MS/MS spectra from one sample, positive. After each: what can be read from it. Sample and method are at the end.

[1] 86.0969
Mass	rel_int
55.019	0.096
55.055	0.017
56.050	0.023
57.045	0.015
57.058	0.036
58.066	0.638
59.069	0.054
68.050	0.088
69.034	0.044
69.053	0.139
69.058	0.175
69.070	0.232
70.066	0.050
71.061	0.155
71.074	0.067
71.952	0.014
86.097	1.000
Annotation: C5H12N+; most likely C5H11N as [M+H]+. No structure assigned. It comes off at 10.7 min.
Annotated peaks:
58.066 C3H8N+ (loss of C2H4)
69.070 C5H9+ (loss of NH3)
70.066 C4H8N+ (loss of CH4)
86.097 precursor

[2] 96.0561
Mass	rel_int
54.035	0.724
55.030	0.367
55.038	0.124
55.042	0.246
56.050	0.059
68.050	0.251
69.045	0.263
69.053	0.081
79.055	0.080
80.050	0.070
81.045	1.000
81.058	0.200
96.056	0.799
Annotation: Best ion formula, uncertain: C4H6N3+. It comes off at 10.7 min.
Candidates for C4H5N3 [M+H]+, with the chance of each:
2-aminopyrimidine, Nc1ncccn1: 14%
none of these: 86%
Annotated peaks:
54.035 C3H4N+ (loss of CH2N2)
55.030 C2H3N2+ (loss of C2H3N)
56.050 C3H6N+ (loss of CN2)
69.045 C3H5N2+ (loss of HCN)
96.056 precursor

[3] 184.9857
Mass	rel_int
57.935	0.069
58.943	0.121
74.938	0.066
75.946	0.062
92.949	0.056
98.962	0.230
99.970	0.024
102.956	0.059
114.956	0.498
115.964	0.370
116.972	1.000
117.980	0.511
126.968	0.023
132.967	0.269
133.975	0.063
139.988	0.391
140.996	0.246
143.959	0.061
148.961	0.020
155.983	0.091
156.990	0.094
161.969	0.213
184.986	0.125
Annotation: Likely inorganic or metal-containing ion. It comes off at 10.7 min.

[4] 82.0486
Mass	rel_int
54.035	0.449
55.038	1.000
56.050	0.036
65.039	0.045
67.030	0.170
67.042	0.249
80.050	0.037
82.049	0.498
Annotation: Neutral losses: HCN to 55.038. No formula scored well. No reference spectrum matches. It comes off at 10.7 min.

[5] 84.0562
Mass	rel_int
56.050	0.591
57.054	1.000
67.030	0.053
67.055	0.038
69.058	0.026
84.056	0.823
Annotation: Fragments with one fitting formula: 67.030 C3H3N2+, 56.050 C3H6N+. No formula scored well. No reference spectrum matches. It comes off at 10.8 min.

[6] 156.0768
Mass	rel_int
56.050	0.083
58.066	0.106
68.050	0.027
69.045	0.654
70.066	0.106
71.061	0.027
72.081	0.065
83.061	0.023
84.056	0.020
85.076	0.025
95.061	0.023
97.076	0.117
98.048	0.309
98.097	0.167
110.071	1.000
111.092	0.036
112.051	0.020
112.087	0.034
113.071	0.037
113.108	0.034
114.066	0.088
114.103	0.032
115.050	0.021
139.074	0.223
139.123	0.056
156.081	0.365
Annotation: Likely histidine, NC(Cc1c[nH]cn1)C(=O)O (C6H9N3O2, [M+H]+). It comes off at 10.8 min.
Candidates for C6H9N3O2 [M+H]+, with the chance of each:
histidine, NC(Cc1c[nH]cn1)C(=O)O: 76%
none of these: 24%
Annotated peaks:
56.050 C3H6N+
58.066 C3H8N+ (loss of C3H2N2O2)
69.045 C3H5N2+ (loss of C3H5NO2)
70.066 C4H8N+ (loss of C2H2N2O2)
72.081 C4H10N+ (loss of C2N2O2)
97.076 C5H9N2+ (loss of CHNO2)
110.071 C5H8N3+ histidine immonium
114.066 C4H8N3O+ (loss of C2H2O)
139.074 C6H9N3O+•

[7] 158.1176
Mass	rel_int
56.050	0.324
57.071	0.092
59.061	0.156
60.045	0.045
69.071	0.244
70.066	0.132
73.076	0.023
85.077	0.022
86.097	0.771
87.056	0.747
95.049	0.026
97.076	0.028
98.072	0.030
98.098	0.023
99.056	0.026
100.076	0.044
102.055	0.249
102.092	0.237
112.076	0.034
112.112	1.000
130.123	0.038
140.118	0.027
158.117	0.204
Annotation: C8H16NO2+; most likely C8H15NO2 as [M+H]+. No structure assigned. It comes off at 10.8 min.
Candidates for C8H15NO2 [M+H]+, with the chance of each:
2-(ethenylamino)-4-methylpentanoic acid, C=CNC(CC(C)C)C(=O)O: 13%
2-methyl-4-(2-methylpropyl)-1,3-oxazolidin-5-one, CC(C)CC1NC(C)OC1=O: 4%
none of these: 83%
Annotated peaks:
56.050 C3H6N+
57.071 C4H9+
60.045 C2H6NO+ (loss of C6H10O)
69.071 C5H9+ (loss of C3H7NO2)
70.066 C4H8N+ (loss of C4H8O2)
86.097 C5H12N+ (loss of C3H4O2)
100.076 C5H10NO+ (loss of C3H6O)
102.055 C4H8NO2+ (loss of C4H8)
102.092 C5H12NO+ (loss of C3H4O)
112.112 C7H14N+ (loss of CH2O2)
158.117 precursor

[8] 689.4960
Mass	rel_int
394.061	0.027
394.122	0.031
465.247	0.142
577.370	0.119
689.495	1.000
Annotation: Best ion formula, uncertain: C43H70NaO3S+. This scan alone may not settle the call. It comes off at 10.8 min.

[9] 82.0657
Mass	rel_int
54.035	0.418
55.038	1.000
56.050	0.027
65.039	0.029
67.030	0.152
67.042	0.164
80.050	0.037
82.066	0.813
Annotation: C5H8N+; most likely C5H7N as [M+H]+. No structure assigned. It comes off at 10.8 min.

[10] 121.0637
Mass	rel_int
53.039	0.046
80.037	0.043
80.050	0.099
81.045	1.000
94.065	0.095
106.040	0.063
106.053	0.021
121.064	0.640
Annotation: Fragments with one fitting formula: 81.045 C4H5N2+, 80.050 C5H6N+. No formula scored well. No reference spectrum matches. It comes off at 10.8 min.

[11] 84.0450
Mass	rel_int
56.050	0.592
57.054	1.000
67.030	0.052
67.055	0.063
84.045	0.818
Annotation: Neutral losses: CO to 56.050. Fragments with one fitting formula: 56.050 C3H6N+. No formula scored well. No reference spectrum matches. It comes off at 10.8 min.

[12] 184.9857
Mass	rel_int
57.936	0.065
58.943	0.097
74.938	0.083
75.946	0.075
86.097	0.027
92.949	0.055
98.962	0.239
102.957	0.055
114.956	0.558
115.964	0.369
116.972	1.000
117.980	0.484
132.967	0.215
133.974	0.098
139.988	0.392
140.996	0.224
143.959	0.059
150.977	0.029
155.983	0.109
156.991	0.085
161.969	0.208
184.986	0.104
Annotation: Likely inorganic or metal-containing ion. It comes off at 10.8 min.

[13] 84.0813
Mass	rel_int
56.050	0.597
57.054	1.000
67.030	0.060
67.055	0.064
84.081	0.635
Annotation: C5H10N+; most likely C5H9N as [M+H]+. No structure assigned. It comes off at 10.9 min.

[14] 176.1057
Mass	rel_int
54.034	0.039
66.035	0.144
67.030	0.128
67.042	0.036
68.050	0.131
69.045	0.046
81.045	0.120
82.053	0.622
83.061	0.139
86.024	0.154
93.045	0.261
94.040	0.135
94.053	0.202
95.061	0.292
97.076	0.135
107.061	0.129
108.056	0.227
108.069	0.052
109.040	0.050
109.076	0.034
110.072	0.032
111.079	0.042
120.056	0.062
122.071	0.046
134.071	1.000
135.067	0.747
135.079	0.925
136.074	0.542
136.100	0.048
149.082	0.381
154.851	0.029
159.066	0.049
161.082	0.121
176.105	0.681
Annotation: Fragments with one fitting formula: 134.071 C7H8N3+, 107.061 C6H7N2+, 68.050 C4H6N+, 66.035 C4H4N+. No formula scored well. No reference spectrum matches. It comes off at 10.9 min.

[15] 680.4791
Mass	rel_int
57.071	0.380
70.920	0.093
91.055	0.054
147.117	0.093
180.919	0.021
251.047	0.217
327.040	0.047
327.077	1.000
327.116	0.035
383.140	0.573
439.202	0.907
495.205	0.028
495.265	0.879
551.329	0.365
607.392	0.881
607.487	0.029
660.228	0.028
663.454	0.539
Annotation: Likely Tris(2,4-di-tert-butylphenyl)phosphate, CC(C)(C)c1ccc(OP(=O)(Oc2ccc(C(C)(C)C)cc2C(C)(C)C)Oc2ccc(C(C)(C)C)cc2C(C)(C)C)c(C(C)(C)C)c1 (C42H63O4P, [M+NH4]+). Class: Organic phosphoric acids and derivatives. It comes off at 10.9 min.
Candidates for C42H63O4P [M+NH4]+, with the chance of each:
Tris(2,4-di-tert-butylphenyl)phosphate, CC(C)(C)c1ccc(OP(=O)(Oc2ccc(C(C)(C)C)cc2C(C)(C)C)Oc2ccc(C(C)(C)C)cc2C(C)(C)C)c(C(C)(C)C)c1: 71%
none of these: 29%
Annotated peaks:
57.071 C4H9+ (*C(C)(C)C)
91.055 C7H7+
147.117 C11H15+
251.047 C12H12O4P+
327.077 C18H16O4P+
383.140 C22H24O4P+
495.265 C30H40O4P+
551.329 C34H48O4P+
607.392 C38H56O4P+ (loss of C4H11N)
663.454 C42H64O4P+ (loss of NH3)

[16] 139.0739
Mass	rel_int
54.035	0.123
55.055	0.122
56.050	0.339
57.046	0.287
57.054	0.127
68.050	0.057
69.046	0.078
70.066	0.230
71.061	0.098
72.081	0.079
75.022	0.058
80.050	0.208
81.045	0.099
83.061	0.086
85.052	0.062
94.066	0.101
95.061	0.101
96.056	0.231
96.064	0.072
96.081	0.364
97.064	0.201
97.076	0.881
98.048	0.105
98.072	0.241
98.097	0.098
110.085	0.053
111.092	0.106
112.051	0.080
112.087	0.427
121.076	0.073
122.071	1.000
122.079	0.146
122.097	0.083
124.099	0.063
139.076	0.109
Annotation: Neutral losses: C2H2O to 97.064. Fragments with one fitting formula: 122.071 C6H8N3+, 112.051 C4H6N3O+, 97.076 C5H9N2+, 95.061 C5H7N2+, 94.066 C6H8N+, 83.061 C4H7N2+, 81.045 C4H5N2+, 80.050 C5H6N+, 72.081 C4H10N+, 71.061 C3H7N2+, 70.066 C4H8N+, 69.046 C3H5N2+, 68.050 C4H6N+, 55.055 C4H7+. Possible markers: 70.066 (proline immonium). No formula scored well. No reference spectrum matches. It comes off at 10.9 min.

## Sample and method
Instrument: Q Exactive Plus
Preparation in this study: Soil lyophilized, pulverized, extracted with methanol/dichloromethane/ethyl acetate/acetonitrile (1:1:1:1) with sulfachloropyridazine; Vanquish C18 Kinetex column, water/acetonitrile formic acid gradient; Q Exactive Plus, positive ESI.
Material: backyard soil
Setting: city: Newalla
Extract: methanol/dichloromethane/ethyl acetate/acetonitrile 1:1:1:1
State: OK
Method: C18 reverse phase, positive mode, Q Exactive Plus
Dataset: Universtiy of Oklahoma USA soils 2019
Keywords: soil, citizen science
